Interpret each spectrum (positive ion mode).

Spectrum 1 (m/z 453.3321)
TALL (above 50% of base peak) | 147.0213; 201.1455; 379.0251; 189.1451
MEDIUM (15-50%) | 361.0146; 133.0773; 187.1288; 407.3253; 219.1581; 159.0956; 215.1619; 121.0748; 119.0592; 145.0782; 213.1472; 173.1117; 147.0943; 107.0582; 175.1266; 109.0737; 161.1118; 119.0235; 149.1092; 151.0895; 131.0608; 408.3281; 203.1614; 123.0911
Mass differences fit CH2O2 to 407.3253. By mass alone: 131.0608 C8H7N2+. No formula scored well. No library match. RT = 4.4 min

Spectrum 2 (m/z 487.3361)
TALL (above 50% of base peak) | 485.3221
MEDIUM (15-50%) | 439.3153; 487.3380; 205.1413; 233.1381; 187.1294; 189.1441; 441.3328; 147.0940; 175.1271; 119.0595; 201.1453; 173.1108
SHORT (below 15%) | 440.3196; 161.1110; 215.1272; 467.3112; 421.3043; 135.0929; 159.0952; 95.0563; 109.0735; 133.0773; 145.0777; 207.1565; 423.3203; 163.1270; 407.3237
No formula scored well. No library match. RT = 4.6 min

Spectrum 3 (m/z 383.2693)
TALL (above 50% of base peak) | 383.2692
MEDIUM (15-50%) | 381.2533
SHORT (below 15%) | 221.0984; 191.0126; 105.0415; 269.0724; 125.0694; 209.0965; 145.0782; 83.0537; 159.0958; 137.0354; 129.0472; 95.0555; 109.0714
Candidate ion formulas, none certain: C24H35N2O2+ (40% of fragment height). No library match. RT = 4.7 min

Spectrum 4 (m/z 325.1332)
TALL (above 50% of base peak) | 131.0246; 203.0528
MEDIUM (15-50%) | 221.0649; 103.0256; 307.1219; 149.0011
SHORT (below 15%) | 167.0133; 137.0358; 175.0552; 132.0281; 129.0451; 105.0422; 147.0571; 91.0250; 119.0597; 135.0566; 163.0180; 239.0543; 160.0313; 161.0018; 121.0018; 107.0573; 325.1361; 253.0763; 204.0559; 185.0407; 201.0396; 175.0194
Mass differences fit H2O to 307.1219. By mass alone: 129.0451 C8H5N2+. No formula scored well. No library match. RT = 4.7 min

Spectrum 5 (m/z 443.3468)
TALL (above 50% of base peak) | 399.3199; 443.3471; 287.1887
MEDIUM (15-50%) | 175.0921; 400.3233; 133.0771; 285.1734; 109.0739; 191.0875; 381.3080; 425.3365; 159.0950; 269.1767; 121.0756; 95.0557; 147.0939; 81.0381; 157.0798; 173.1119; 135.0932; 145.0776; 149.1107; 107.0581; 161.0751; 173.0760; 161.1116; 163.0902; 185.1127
Mass differences fit H2O to 425.3365. By mass alone: 121.0756 C7H9N2+. No formula scored well. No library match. RT = 4.8 min

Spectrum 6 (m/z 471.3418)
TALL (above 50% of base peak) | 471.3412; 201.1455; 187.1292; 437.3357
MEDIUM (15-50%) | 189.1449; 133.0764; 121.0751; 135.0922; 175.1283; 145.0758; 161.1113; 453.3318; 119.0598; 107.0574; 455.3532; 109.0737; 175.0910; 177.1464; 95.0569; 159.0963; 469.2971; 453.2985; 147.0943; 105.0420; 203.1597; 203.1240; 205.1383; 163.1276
No formula scored well. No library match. RT = 4.8 min

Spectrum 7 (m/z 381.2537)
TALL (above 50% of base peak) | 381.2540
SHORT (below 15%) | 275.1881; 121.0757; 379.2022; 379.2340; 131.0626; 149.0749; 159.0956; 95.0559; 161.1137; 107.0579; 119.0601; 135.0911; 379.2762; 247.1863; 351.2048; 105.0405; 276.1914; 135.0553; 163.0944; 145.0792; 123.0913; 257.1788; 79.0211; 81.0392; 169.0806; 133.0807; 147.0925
By mass alone: 123.0913 C7H11N2+, 121.0757 C7H9N2+, 119.0601 C7H7N2+. No formula scored well. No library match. RT = 4.8 min

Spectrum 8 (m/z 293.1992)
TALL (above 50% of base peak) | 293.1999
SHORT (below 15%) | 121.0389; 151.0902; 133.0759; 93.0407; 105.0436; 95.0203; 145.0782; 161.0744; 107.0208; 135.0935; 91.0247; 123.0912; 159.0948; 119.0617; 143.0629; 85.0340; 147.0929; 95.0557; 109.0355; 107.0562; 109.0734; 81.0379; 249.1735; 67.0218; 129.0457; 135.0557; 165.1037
By mass alone: 123.0912 C7H11N2+. No formula scored well. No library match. RT = 4.9 min

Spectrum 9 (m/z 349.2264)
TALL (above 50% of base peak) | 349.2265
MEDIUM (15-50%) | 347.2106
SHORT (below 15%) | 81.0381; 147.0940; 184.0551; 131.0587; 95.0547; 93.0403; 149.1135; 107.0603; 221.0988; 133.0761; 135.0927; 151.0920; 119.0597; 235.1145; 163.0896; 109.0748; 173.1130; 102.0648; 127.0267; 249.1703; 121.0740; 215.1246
By mass alone: 107.0603 C6H7N2+. No formula scored well. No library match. RT = 4.9 min

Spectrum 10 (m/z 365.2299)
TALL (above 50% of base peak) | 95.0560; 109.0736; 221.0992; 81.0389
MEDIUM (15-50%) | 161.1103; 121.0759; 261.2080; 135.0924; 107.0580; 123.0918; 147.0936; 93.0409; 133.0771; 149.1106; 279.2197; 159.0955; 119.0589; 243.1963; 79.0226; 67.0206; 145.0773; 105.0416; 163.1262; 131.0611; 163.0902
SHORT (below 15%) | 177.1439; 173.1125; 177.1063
By mass alone: 123.0918 C7H11N2+, 121.0759 C7H9N2+. No formula scored well. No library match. RT = 5.0 min

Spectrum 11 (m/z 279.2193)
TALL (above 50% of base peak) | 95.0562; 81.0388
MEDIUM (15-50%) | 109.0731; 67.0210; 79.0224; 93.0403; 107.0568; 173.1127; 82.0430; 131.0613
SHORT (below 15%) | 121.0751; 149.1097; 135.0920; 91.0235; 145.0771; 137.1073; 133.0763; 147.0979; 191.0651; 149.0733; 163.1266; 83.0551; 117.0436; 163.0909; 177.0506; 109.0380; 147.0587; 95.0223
By mass alone: 137.1073 C8H13N2+, 135.0920 C8H11N2+. No formula scored well. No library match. RT = 5.0 min

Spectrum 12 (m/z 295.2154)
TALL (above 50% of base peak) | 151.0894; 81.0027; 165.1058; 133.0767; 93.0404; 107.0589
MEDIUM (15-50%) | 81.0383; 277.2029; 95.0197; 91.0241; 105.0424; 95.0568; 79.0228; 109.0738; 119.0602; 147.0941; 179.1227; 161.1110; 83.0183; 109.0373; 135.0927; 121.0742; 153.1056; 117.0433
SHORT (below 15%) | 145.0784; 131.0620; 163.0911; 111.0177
By mass alone: 119.0602 C7H7N2+. No formula scored well. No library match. RT = 5.2 min

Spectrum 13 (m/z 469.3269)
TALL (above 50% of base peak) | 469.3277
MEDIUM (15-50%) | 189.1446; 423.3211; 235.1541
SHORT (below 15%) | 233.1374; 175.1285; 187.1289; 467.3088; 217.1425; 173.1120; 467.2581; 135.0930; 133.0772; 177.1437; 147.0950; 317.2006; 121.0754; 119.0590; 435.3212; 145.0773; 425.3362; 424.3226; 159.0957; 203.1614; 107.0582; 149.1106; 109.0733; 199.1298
Mass differences fit CO2 to 425.3362, CH2O2 to 423.3211. No formula scored well. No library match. RT = 5.3 min

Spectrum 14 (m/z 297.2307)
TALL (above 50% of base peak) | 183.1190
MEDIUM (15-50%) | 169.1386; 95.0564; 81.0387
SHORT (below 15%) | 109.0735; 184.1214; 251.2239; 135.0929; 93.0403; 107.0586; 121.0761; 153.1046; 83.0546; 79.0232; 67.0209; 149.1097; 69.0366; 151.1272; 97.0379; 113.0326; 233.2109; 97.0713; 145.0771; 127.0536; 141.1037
Mass differences fit CH2O2 to 251.2239. By mass alone: 121.0761 C7H9N2+. No formula scored well. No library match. RT = 5.4 min

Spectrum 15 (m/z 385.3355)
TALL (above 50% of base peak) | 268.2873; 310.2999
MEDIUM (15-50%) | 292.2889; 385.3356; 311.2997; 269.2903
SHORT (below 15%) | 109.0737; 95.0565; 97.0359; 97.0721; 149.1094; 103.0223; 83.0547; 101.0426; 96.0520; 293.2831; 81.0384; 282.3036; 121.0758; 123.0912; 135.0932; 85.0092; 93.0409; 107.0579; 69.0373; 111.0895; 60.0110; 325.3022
By mass alone: 123.0912 C7H11N2+, 121.0758 C7H9N2+. No formula scored well. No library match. RT = 5.4 min

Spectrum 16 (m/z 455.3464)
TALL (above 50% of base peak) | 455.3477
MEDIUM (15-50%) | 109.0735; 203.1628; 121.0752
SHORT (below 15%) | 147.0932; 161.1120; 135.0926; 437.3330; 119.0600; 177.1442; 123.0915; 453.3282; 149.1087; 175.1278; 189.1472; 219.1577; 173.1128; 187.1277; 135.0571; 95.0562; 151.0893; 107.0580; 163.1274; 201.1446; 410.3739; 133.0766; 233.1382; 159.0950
By mass alone: 123.0915 C7H11N2+, 119.0600 C7H7N2+. No formula scored well. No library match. RT = 5.5 min

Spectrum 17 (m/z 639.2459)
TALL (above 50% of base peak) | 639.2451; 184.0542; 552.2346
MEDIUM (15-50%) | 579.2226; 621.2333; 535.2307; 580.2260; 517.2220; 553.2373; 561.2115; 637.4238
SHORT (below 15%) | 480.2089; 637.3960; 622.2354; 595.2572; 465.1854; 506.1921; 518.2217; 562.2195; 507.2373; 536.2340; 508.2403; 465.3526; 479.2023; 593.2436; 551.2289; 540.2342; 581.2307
Likely formula C35H34N4O8 ([M+H]+, ion C35H35N4O8+). RT = 5.6 min

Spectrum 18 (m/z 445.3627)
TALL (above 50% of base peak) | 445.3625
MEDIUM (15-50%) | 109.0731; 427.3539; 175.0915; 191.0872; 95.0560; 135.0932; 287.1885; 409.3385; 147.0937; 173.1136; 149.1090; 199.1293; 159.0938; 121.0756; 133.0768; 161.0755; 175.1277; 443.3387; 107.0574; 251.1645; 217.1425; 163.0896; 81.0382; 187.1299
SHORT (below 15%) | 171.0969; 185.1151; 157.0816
By mass alone: 121.0756 C7H9N2+. No formula scored well. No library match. RT = 5.6 min

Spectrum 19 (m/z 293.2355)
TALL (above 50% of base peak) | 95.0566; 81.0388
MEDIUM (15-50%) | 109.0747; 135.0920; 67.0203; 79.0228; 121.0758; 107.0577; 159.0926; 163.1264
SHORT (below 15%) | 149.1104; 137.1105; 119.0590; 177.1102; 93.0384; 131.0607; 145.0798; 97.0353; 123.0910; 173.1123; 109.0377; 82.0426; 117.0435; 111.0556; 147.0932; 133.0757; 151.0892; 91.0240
By mass alone: 135.0920 C8H11N2+, 111.0556 C5H7N2O+. No formula scored well. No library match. RT = 5.7 min

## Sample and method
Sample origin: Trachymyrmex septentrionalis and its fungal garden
Acquired on: impact HD
This injection: extract: dichloromethane:methanol 2:1; latitude and longitude as deposited: 39.87 N, 74.53 W; material: fungus garden
Dataset: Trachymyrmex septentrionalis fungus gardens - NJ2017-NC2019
